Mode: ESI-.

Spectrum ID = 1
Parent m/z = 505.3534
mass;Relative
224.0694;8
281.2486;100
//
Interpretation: C30H49O6-; most likely C30H50O6 as [M-H]-. No structure assigned. (p = 0.74).
Fragment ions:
  281.2486 C18H33O2-

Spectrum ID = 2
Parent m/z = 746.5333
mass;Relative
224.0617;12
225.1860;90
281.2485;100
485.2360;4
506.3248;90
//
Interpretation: Tentative composition C40H77NO9P-. (p = 0.84).
Fragment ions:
  224.0617 C11H13O3P-•
  225.1860 C14H25O2-
  281.2485 C18H33O2-
  506.3248 C25H49NO7P-

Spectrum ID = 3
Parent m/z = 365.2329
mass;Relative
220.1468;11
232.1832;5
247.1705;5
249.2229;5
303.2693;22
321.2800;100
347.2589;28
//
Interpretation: Ion formula C21H33O5-; adduct and structure open. Some main peaks are unassigned, so the spectrum may be mixed.

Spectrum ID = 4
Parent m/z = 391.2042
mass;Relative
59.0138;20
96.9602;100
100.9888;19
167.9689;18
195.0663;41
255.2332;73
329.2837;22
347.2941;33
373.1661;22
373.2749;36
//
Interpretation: Ion formula C23H32ClO3-; adduct and structure open. This ion alone may not settle the call.

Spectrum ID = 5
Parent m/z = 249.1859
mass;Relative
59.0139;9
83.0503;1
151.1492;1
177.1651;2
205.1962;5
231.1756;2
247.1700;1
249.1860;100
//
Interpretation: Tentatively the lipid FA 16:3 (C16H26O2, [M-H]-). (p = 0.51).
Fragment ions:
  59.0139 C2H3O2-
  83.0503 C5H7O-
  151.1492 C11H19- (C5H6O2 lost)
  177.1651 C13H21- (C3H4O2 lost)
  205.1962 C15H25- (CO2 lost)
  231.1756 C16H23O- (H2O lost)
  249.1860 C16H25O2- precursor

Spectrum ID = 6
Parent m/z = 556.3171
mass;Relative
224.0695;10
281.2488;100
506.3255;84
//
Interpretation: Tentatively the lipid LPC 18:1 (C26H52NO7P, [M+Cl]-). (p = 0.57).
Fragment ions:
  281.2488 C18H33O2-

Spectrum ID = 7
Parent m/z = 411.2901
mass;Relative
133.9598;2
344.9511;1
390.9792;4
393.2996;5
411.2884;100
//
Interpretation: Tentative composition C27H39O3-.

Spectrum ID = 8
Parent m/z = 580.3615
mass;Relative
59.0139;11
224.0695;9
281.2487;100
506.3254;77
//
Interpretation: Tentatively the lipid LPC 18:1 (C26H52NO7P, [M+CH3COO]-). (p = 0.57).
Fragment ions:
  59.0139 C2H3O2-
  224.0695 C7H15NO5P-
  281.2487 C18H33O2-
  506.3254 C25H49NO7P- (C3H6O2 lost)

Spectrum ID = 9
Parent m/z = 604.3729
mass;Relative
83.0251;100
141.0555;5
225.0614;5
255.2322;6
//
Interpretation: Unassigned.

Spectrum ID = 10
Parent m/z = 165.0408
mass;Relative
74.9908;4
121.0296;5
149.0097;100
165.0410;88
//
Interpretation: Tentative formulas, best first: C6H13OS2- 0.41.

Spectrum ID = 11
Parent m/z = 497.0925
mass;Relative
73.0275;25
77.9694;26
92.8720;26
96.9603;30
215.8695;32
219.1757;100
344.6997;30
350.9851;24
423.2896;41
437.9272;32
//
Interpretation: Likely inorganic or metal-containing ion. (p = 0.65).

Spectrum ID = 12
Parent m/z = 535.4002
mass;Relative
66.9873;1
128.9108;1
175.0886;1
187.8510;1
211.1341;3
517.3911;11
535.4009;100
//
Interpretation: Tentative composition C32H55O6-. (p = 0.89).
Fragment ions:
  211.1341 C12H19O3-
  517.3911 C32H53O5- (H2O lost)
  535.4009 C32H55O6- precursor

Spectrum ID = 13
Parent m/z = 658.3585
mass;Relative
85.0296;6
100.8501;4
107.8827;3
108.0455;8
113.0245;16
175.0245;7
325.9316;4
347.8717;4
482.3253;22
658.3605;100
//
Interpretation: Tentative composition C36H52NO10-. (p = 0.71).
Fragment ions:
  85.0296 C4H5O2-
  108.0455 C6H6NO-
  113.0245 C5H5O3-
  175.0245 C6H7O6-
  482.3253 C27H46O7-•
  658.3605 C36H52NO10- precursor

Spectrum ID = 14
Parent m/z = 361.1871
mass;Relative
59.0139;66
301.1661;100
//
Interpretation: Mass differences fit C2H4O2 to 301.1661. Tentative formulas, best first: C17H29O8- 0.74. If C17H29O8-: fragment formulas: 301.1661 C15H25O6-, 59.0139 C2H3O2-.

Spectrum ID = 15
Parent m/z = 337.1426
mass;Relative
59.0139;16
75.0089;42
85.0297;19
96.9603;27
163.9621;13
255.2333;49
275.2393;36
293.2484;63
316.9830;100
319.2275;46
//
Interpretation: No confident match or formula.

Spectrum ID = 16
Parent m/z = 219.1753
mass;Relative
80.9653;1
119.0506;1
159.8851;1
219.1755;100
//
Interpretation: C15H23O-; most likely C15H24O as [M-H]-. No structure assigned.

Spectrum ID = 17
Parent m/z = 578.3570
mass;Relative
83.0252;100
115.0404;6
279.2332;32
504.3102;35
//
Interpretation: No confident match or formula.

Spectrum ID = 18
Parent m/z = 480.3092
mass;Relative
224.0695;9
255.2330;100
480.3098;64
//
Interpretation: C23H47NO7P-; most likely C23H48NO7P as [M-H]-. No structure assigned. (p = 0.99).
Structure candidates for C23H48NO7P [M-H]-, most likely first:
  0.30 CCCCCCCCCCCCCCCC(=O)OCC(O)COP(=O)(O)OCCN(C)C
  0.70 not listed
Fragment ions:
  224.0695 C7H15NO5P-
  255.2330 C16H31O2-
  480.3098 C23H47NO7P- precursor

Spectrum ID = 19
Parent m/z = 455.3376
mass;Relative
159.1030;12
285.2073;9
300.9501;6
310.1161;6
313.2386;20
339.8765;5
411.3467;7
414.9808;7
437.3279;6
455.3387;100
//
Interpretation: C26H47O6-; most likely C26H48O6 as [M-H]-. No structure assigned. (p = 0.74).
Fragment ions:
  159.1030 C8H15O3-
  285.2073 C16H29O4-
  313.2386 C18H33O4-
  437.3279 C26H45O5- (H2O lost)
  455.3387 C26H47O6- precursor

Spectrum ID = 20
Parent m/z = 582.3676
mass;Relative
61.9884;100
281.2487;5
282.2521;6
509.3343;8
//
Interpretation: Tentative composition C28H55NO9P-. The selected precursor is its M+2 isotope peak. (p = 0.65).

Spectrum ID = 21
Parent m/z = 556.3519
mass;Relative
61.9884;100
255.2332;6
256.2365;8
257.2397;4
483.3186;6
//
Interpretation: Tentative composition C26H53NO9P-. The selected precursor is its M+2 isotope peak. (p = 0.61).

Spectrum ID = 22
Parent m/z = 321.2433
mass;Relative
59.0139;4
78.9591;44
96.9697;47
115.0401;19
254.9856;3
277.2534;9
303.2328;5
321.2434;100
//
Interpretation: Ion formula C20H33O3-; adduct and structure open.

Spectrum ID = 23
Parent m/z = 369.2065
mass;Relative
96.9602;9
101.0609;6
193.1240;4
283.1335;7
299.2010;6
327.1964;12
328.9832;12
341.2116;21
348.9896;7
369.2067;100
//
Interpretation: Tentative composition C23H29O4-. (p = 0.81).
Fragment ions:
  101.0609 C5H9O2-
  193.1240 C12H17O2-
  283.1335 C18H19O3- (C5H10O lost)
  299.2010 C20H27O2- (C3H2O2 lost)
  327.1964 C21H27O3- (C2H2O lost)
  341.2116 C22H29O3- (CO lost)
  369.2067 C23H29O4- precursor

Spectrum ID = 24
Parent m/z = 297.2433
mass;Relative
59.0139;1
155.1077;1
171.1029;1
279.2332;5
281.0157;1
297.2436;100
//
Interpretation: [M-H]- of C18H34O3; a weak lead is FA 18:1+1O, CCCCCCCCC1OC1CCCCCCCC(=O)O or something close to it. (p = 0.53).
Structure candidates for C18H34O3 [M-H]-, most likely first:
  0.43 FA 18:1+1O, CCCCCCCCC1OC1CCCCCCCC(=O)O
  0.05 12-Oxooctadecanoic acid, CCCCCCC(=O)CCCCCCCCCCC(=O)O
  0.04 10-Oxooctadecanoic acid, CCCCCCCCC(=O)CCCCCCCCC(=O)O
  0.48 not listed
Fragment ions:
  59.0139 C2H3O2-
  155.1077 C9H15O2-
  171.1029 C9H15O3-
  279.2332 C18H31O2- (H2O lost)
  297.2436 C18H33O3- precursor

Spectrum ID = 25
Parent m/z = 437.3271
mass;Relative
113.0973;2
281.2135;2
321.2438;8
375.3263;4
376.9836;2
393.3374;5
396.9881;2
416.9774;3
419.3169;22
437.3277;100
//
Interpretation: C26H45O5-; most likely C26H46O5 as [M-H]-. No structure assigned. (p = 0.74).
Fragment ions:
  113.0973 C7H13O-
  321.2438 C20H33O3-
  375.3263 C25H43O2- (CH2O3 lost)
  393.3374 C25H45O3- (CO2 lost)
  419.3169 C26H43O4- (H2O lost)
  437.3277 C26H45O5- precursor

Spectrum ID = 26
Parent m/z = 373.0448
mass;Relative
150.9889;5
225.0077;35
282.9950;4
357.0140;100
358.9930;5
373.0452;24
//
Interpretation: Tentative formulas, best first: C15H18ClN2O3S2- 0.19.

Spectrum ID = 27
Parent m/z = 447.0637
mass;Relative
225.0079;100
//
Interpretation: Tentative formulas, best first: C17H20ClN2O8S- 0.09.

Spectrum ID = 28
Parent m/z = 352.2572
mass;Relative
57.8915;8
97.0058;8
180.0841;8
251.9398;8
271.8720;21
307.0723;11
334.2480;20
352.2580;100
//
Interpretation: Ion formula C21H35O4-; adduct and structure open. The selected precursor is its M+1 isotope peak.

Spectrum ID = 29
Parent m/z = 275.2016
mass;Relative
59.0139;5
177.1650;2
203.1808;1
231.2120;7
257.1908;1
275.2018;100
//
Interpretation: Tentatively the lipid FA 18:4 (C18H28O2, [M-H]-). (p = 0.57).
Fragment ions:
  59.0139 C2H3O2-
  177.1650 C13H21- (C5H6O2 lost)
  203.1808 C15H23- (C3H4O2 lost)
  231.2120 C17H27- (CO2 lost)
  257.1908 C18H25O- (H2O lost)
  275.2018 C18H27O2- precursor

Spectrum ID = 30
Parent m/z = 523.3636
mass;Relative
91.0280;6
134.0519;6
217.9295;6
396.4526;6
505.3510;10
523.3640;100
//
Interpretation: C30H51O7-; most likely C30H52O7 as [M-H]-. No structure assigned.

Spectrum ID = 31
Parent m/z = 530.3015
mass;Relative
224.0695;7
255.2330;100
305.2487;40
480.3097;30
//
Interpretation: Probably LPC 16:0, C24H50NO7P, as [M+Cl]-. (p = 0.86).
Fragment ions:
  255.2330 C16H31O2-

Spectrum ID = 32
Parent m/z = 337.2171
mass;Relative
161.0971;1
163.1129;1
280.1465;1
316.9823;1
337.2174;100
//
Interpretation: C23H29O2-; most likely C23H30O2 as [M-H]-. No structure assigned. (p = 0.86).
Structure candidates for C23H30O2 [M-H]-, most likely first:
  0.37 4-[4-[1-(4-hydroxyphenyl)-2-methylbutyl]cyclohexyl]phenol, CCC(C)C(c1ccc(O)cc1)C1CCC(c2ccc(O)cc2)CC1
  0.04 4-[4-[1-(4-hydroxyphenyl)-3-methylbutyl]cyclohexyl]phenol, CC(C)CC(c1ccc(O)cc1)C1CCC(c2ccc(O)cc2)CC1
  0.59 not listed
Fragment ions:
  161.0971 C11H13O-
  163.1129 C11H15O-
  280.1465 C19H20O2-•
  337.2174 C23H29O2- precursor

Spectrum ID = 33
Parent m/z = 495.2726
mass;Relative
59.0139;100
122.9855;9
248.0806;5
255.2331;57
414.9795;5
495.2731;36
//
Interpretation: Tentative composition C23H44O9P-. (p = 0.54).
Fragment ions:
  59.0139 C2H3O2-
  122.9855 C2H4O4P-
  255.2331 C16H31O2-
  495.2731 C23H44O9P- precursor

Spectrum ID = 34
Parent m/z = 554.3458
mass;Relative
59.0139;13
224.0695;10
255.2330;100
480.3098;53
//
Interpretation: Probably LPC 16:0, C24H50NO7P, as [M+CH3COO]-. (p = 0.76).
Fragment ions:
  59.0139 C2H3O2-
  224.0695 C7H15NO5P-
  255.2330 C16H31O2-
  480.3098 C23H47NO7P- (C3H6O2 lost)
